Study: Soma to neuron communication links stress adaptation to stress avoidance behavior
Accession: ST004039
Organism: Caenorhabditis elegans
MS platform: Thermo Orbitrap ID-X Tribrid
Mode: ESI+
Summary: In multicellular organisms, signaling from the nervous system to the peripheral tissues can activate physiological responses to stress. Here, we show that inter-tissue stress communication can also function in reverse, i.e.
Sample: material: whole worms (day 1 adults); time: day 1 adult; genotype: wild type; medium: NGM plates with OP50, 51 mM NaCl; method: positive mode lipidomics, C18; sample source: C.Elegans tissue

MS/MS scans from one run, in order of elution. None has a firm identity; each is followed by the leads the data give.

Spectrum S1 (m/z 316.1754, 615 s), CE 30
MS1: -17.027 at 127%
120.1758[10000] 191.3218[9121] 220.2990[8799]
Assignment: The ion is C15H26NO6+. This scan alone may not settle the call. Much of the strong signal is not assigned to this ion.

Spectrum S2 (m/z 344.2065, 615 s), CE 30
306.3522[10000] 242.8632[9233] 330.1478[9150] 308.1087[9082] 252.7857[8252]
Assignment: Ion formula probably C17H30NO6+. Another ion of the same compound would help confirm this. Much of the strong signal is not assigned to this ion. The spectrum may be mixed.

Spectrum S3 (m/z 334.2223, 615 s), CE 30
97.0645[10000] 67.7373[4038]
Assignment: The ion is C16H32NO6+. This scan alone may not settle the call. The spectrum may be mixed.
Assigned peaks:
97.0645 C6H9O+

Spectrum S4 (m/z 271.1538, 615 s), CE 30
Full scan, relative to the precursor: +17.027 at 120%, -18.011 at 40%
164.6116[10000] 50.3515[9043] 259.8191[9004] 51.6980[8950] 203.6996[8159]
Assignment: Ion formula probably C14H23O5+. Another ion of the same compound would help confirm this. Much of the strong signal is not assigned to this ion.

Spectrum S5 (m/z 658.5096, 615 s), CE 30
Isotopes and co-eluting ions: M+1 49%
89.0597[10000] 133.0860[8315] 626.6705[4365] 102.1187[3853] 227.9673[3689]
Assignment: Ion C33H72NO11+, likely [M+NH4]+ of C33H68O11; structure open.
Structure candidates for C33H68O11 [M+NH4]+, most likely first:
C13-Alcohol-10-ethoxylate, CCCCCCCCCCCCCOCCOCCOCCOCCOCCOCCOCCOCCOCCOCCO: 18%
something else: 82%
Assigned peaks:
89.0597 C4H9O2+
133.0860 C6H13O3+

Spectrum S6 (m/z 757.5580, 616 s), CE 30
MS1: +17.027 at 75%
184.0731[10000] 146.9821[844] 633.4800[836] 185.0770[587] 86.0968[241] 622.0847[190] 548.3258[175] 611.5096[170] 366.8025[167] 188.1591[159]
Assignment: Likely the lipid PC 34:3 (C42H78NO8P, [M+H]+). What was isolated is the M+1 isotope of that ion.

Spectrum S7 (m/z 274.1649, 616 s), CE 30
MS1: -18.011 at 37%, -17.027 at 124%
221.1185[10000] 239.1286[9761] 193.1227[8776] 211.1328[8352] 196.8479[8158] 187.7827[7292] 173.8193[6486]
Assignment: The ion is C13H24NO5+. This scan alone may not settle the call.

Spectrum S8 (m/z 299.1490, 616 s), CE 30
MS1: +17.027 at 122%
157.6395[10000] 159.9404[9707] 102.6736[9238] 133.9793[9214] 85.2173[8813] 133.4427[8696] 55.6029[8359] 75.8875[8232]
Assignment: Ion formula probably C15H23O6+. Another ion of the same compound would help confirm this. Much of the strong signal is not assigned to this ion.

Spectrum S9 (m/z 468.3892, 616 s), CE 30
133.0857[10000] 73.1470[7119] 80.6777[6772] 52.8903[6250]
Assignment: The ion is C24H54NO7+. This scan alone may not settle the call. Much of the strong signal is not assigned to this ion.

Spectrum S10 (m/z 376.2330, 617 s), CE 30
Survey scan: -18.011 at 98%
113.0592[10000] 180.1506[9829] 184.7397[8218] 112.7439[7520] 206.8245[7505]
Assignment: Ion formula probably C18H34NO7+. This scan alone may not settle the call. Much of the strong signal is not assigned to this ion.

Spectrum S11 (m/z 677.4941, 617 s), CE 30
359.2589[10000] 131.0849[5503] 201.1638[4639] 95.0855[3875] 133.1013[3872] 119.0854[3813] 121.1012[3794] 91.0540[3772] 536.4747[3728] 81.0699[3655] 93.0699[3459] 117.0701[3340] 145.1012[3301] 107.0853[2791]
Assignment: Neutral losses: C2H8NO4P to 536.4747. Small ions: 145.1012 C11H13+, 133.1013 C10H13+, 131.0849 C10H11+, 121.1012 C9H13+, 119.0854 C9H11+, 117.0701 C9H9+, 107.0853 C8H11+, 95.0855 C7H11+, 93.0699 C7H9+, 91.0540 C7H7+, 81.0699 C6H9+.

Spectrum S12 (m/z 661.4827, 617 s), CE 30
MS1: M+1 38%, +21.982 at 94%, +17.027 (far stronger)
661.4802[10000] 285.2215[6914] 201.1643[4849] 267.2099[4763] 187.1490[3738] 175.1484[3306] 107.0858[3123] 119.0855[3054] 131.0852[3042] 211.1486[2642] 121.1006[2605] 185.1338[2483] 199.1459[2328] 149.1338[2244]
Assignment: Ion formula probably C43H65O5+. Another ion of the same compound would help confirm this.
Assigned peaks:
107.0858 C8H11+
119.0855 C9H11+
121.1006 C9H13+
131.0852 C10H11+
175.1484 C13H19+
201.1643 C15H21+
211.1486 C16H19+
267.2099 C20H27+
285.2215 C20H29O+
661.4802 precursor

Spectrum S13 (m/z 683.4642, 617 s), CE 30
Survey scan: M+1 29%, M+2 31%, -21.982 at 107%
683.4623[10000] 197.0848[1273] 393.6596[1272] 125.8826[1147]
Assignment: The ion is C43H64NaO5+. Another ion of the same compound would help confirm this.

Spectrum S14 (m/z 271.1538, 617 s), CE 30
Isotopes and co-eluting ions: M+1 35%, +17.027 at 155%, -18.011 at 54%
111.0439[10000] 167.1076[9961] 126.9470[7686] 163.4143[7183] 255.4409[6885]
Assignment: Ion formula probably C14H23O5+. Another ion of the same compound would help confirm this. Much of the strong signal is not assigned to this ion.

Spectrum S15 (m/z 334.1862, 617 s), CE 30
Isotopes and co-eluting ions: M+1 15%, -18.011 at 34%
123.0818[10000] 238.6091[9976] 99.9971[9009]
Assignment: Ion formula probably C15H28NO7+. This scan alone may not settle the call. Much of the strong signal is not assigned to this ion.
